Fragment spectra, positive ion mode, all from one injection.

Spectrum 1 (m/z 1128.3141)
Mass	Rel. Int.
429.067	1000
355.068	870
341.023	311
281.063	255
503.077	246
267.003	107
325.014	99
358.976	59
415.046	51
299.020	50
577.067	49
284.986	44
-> Reads as siloxane background ion. This scan alone may not settle the call. Retention time: 25.4 min.

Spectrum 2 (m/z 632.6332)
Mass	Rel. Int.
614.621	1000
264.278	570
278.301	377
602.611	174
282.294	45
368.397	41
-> Ion formula probably C42H82NO2+. This scan alone may not settle the call. Much of the strong signal is not assigned to this ion. Retention time: 25.2 min.

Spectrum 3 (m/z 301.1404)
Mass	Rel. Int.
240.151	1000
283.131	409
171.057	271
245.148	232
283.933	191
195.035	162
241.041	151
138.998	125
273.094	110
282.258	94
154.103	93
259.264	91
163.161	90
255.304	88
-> Ion formula probably C16H22NaO4+. This scan alone may not settle the call. Retention time: 25.2 min.

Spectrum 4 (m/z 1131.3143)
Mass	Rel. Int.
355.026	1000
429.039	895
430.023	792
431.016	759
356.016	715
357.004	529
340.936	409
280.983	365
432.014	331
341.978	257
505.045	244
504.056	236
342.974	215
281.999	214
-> Reads as siloxane background ion. This scan alone may not settle the call. Retention time: 25.4 min.

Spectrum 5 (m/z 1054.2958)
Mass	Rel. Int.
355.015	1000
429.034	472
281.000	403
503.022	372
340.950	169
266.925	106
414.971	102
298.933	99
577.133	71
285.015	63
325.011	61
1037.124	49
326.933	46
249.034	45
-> Reads as siloxane background ion. This scan alone may not settle the call. Retention time: 25.1 min.

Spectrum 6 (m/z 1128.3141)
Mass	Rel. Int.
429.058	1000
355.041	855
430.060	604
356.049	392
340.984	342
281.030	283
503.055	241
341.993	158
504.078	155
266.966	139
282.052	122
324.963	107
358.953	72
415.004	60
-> Reads as siloxane background ion. This scan alone may not settle the call. Retention time: 25.4 min.

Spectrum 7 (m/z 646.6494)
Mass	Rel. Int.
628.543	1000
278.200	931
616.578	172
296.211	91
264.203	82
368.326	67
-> The ion is C43H84NO2+. This scan alone may not settle the call. Much of the strong signal is not assigned to this ion. Retention time: 25.5 min.

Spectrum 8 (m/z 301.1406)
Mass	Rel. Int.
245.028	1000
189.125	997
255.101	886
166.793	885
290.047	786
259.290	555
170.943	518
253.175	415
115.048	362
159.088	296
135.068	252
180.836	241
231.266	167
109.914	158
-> Ion formula probably C16H22NaO4+. This scan alone may not settle the call. Retention time: 25.4 min.

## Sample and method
Organism or sample type: Homo sapiens
MS platform: LTQ Velos ETD
Clinical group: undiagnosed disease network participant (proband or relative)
Method: LC-MS/MS lipidomics positive mode
Material: blood plasma
Dataset: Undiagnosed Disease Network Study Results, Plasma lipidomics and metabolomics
